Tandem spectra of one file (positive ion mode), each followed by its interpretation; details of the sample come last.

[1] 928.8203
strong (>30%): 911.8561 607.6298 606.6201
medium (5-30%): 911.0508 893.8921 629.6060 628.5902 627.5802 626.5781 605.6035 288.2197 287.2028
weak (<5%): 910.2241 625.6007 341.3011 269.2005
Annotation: Best ion formula, uncertain: C59H108NO6+. The selected precursor is its M+2 isotope peak. It comes off at 4287 s.

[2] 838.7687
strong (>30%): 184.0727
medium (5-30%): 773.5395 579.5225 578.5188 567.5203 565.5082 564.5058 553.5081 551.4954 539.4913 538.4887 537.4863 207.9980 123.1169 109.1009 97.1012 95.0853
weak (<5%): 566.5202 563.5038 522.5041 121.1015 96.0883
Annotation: Low-mass fragments fit 123.1169 C9H15+, 109.1009 C8H13+, 97.1012 C7H13+, 95.0853 C7H11+. Formula: undetermined. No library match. It comes off at 4266 s.

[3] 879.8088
strong (>30%): 606.5424 [C38H72NO4+] 605.5395 [C38H71NO4+•] 580.5276 [C36H70NO4+] 579.5237 578.5211
medium (5-30%): 604.5359 577.5184 [C37H69O4+] 267.2584 266.2549 265.2526 [C18H33O+] 239.2365 [C16H31O+] 135.1168 [C10H15+] 124.1197 123.1168 [C9H15+] 122.1044 121.1009 [C9H13+] 111.1167 [C8H15+] 110.1043 109.1011 [C8H13+] 97.1011 [C7H13+] 96.0888 95.0854 [C7H11+]
Annotation: Best ion formula, uncertain: C54H107N2O6+. A better scan would help confirm this. It comes off at 4288 s.

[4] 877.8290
strong (>30%): 621.4843 599.5015 573.4839 551.5027 [C35H67O4+] 313.2730 [C19H37O3+] 109.1011 [C8H13+] 95.0856 [C7H11+]
medium (5-30%): 367.2838 [C22H39O4+] 327.2291 239.2361 [C16H31O+] 203.1790 [C15H23+] 147.1162 [C11H15+] 137.1325 [C10H17+] 133.1007 [C10H13+] 131.0852 [C10H11+] 123.1169 [C9H15+] 121.1009 [C9H13+] 119.0853 [C9H11+] 105.0698 [C8H9+] 97.1011 [C7H13+] 93.0700 [C7H9+] 91.0543 [C7H7+]
Annotation: Best ion formula, uncertain: C55H109N2O5+. This ion alone may not settle the call. It comes off at 4237 s.

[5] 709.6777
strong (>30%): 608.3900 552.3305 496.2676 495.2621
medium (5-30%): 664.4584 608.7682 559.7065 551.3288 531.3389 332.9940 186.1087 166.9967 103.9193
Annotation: Best ion formula, uncertain: C44H89N2O4+. This ion alone may not settle the call. Much of the strong signal is not assigned to this ion. It comes off at 4224 s.

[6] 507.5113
strong (>30%): 507.5123 [C34H67O2+ precursor] 453.4662 [C30H61O2+]
medium (5-30%): 243.0169 177.1637 [C13H21+] 167.1432 [C11H19O+] 163.1476 [C12H19+] 153.1268 [C10H17O+] 149.1322 [C11H17+] 139.1115 [C9H15O+] 137.1323 [C10H17+] 135.1167 [C10H15+] 125.1324 [C9H17+] 125.0958 [C8H13O+] 123.1166 [C9H15+] 121.1009 [C9H13+] 111.1167 [C8H15+] 109.1010 [C8H13+] 103.0751 [C5H11O2+] 97.1010 [C7H13+] 95.0855 [C7H11+]
weak (<5%): 229.2156 [C14H29O2+] 111.0803 [C7H11O+]
Annotation: Best ion formula, uncertain: C34H67O2+. It comes off at 4317 s.

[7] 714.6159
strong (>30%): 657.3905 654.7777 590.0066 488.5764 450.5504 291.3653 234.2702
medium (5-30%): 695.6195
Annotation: Best ion formula, uncertain: C49H80NO2+. A better scan would help confirm this. It comes off at 4323 s.

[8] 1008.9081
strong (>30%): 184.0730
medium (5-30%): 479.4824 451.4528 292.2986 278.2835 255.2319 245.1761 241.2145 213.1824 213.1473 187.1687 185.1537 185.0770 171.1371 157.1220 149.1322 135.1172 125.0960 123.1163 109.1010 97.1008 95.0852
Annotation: Low-mass fragments fit 157.1220 C9H17O2+, 149.1322 C11H17+, 135.1172 C10H15+, 125.0960 C8H13O+, 123.1163 C9H15+, 109.1010 C8H13+, 97.1008 C7H13+, 95.0852 C7H11+. Formula: undetermined. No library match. It comes off at 4297 s.

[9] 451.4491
strong (>30%): 397.4027 [C26H53O2+] 123.1166 [C9H15+] 111.1167 [C8H15+] 109.1010 [C8H13+] 97.1010 [C7H13+] 95.0854 [C7H11+]
medium (5-30%): 451.4525 [C30H59O2+ precursor] 366.8847 177.1630 [C13H21+] 167.1428 [C11H19O+] 163.1480 [C12H19+] 153.1266 [C10H17O+] 149.1325 [C11H17+] 139.1114 [C9H15O+] 137.1320 [C10H17+] 135.1163 [C10H15+] 125.1320 [C9H17+] 125.0956 [C8H13O+] 121.1006 [C9H13+] 107.0847 [C8H11+] 103.0753 [C5H11O2+] 97.0649 [C6H9O+]
Annotation: Best ion formula, uncertain: C30H59O2+. A better scan would help confirm this. It comes off at 4285 s.
Ranked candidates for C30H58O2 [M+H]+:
Cetyl myristoleate, CCCCC=CCCCCCCCC(=O)OCCCCCCCCCCCCCCCC (0.07)
Lauryl oleate, CCCCCCCCC=CCCCCCCCC(=O)OCCCCCCCCCCCC (0.03)
not listed (0.90)

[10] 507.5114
strong (>30%): 507.5122 [C34H67O2+ precursor] 453.4654 [C30H61O2+] 97.1010 [C7H13+] 95.0854 [C7H11+]
medium (5-30%): 271.0478 177.1637 [C13H21+] 167.1425 [C11H19O+] 163.1473 [C12H19+] 153.1269 [C10H17O+] 151.1479 [C11H19+] 149.1315 [C11H17+] 139.1114 [C9H15O+] 137.1320 [C10H17+] 135.1165 [C10H15+] 125.1320 [C9H17+] 125.0955 [C8H13O+] 123.1167 [C9H15+] 121.1015 [C9H13+] 111.1167 [C8H15+] 109.1008 [C8H13+]
weak (<5%): 243.0155 103.0753 [C5H11O2+]
Annotation: Best ion formula, uncertain: C34H67O2+. It comes off at 4249 s.

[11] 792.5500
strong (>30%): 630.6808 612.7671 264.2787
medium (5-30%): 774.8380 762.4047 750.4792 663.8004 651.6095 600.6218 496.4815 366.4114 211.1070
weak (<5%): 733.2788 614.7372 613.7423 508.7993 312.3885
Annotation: Composition C45H79NO8P+; not identified further. A better scan would help confirm this. It comes off at 4265 s.

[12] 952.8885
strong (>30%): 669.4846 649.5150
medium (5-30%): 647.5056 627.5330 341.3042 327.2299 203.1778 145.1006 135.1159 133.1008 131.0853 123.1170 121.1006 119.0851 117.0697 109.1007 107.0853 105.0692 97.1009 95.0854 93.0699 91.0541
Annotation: Low-mass fragments fit 145.1006 C11H13+, 135.1159 C10H15+, 133.1008 C10H13+, 131.0853 C10H11+, 123.1170 C9H15+, 121.1006 C9H13+, 119.0851 C9H11+, 117.0697 C9H9+, 109.1007 C8H13+, 107.0853 C8H11+, 105.0692 C8H9+, 97.1009 C7H13+, 95.0854 C7H11+, 93.0699 C7H9+, 91.0541 C7H7+. Formula: undetermined. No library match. It comes off at 4242 s.

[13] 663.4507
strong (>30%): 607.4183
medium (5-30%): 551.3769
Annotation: Composition C42H64O4P+; not identified further. A better scan would help confirm this. Much of the strong signal is not assigned to this ion. It comes off at 4319 s.

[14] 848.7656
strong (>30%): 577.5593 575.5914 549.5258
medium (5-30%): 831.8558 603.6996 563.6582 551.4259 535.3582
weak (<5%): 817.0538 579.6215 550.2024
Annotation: Best ion formula, uncertain: C53H102NO6+. It comes off at 4241 s.

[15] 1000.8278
strong (>30%): 983.8275 [C65H109NO5+•] 655.5883
medium (5-30%): 699.6465 [C43H87O6+] 657.6122 651.6482
weak (<5%): 341.3250
Annotation: Best ion formula, uncertain: C65H110NO6+. A better scan would help confirm this. It comes off at 4259 s.

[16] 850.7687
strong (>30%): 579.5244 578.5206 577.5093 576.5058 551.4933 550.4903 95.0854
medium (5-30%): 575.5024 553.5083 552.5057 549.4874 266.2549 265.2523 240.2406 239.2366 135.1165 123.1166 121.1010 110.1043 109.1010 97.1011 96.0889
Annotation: Best ion formula, uncertain: C53H102NO6+. The selected precursor is its M+2 isotope peak. It comes off at 4245 s.

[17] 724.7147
strong (>30%): 451.4495 [C30H59O2+] 423.4186 [C28H55O2+] 395.3877 [C26H51O2+] 367.3566 [C24H47O2+] 339.3250 [C22H43O2+] 311.2939 [C20H39O2+]
medium (5-30%): 479.4804 [C32H63O2+] 465.4645 [C31H61O2+] 437.4328 [C29H57O2+] 409.4018 [C27H53O2+] 397.4062 381.3729 [C25H49O2+] 369.3712 [C24H49O2+] 353.3405 [C23H45O2+] 325.3095 [C21H41O2+] 297.2787 [C19H37O2+] 285.2783 [C18H37O2+] 283.2627 [C18H35O2+] 257.2467 [C16H33O2+] 109.1011 [C8H13+] 97.1009 [C7H13+] 95.0853 [C7H11+]
Annotation: Tentatively 2-hexadecanoyloxytetradecyl hexadecanoate, CCCCCCCCCCCCCCCC(=O)OCC(CCCCCCCCCCCC)OC(=O)CCCCCCCCCCCCCCC or a related isomer (C46H90O4, [M+NH4]+). It comes off at 4322 s.

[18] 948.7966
strong (>30%): 931.8452 627.5546 [C38H75O6+]
medium (5-30%): 647.6014 [C45H77NO+•] 629.5254 [C44H69O2+] 341.2668 [C20H37O4+]
weak (<5%): 603.5242 287.1931 269.2041
Annotation: Likely formula C61H102O6 ([M+NH4]+, ion C61H106NO6+). It comes off at 4248 s.

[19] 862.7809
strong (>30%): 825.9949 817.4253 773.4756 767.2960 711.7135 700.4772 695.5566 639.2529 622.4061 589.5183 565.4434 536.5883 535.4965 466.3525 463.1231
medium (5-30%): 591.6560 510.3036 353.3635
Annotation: Best ion formula, uncertain: C54H104NO6+. It comes off at 4271 s.

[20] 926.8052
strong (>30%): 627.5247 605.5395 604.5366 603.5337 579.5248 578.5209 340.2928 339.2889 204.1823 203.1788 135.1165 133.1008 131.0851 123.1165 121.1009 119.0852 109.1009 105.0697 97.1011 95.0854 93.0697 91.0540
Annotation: Best ion formula, uncertain: C59H106NO6+. The selected precursor is its M+2 isotope peak. It comes off at 4251 s.

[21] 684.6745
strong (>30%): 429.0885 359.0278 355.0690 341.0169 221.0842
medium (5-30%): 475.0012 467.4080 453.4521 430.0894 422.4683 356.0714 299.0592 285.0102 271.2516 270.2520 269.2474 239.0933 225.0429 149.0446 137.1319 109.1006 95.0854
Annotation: Likely siloxane background ion. It comes off at 4253 s.

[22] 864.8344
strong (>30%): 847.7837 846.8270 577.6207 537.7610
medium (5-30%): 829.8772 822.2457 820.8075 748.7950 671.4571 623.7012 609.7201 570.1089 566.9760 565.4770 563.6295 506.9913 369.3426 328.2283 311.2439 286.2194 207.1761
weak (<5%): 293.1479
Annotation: Best ion formula, uncertain: C55H110NO5+. It comes off at 4295 s.

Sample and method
Species: Mus musculus
Mass spectrometer: LTQ Orbitrap Velos
Preparation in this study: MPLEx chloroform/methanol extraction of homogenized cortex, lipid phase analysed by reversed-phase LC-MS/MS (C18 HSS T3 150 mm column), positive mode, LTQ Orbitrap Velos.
This injection: treatment: West Nile virus E218A mutant; material: brain cortex; time: 4 days; strain: C57BL/6J; extract: MPLEx chloroform/methanol, lipid phase; method: LC-MS/MS lipidomics, positive mode, C18 150 mm
Study: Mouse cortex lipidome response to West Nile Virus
Tags: omics, lipidomics, WNV
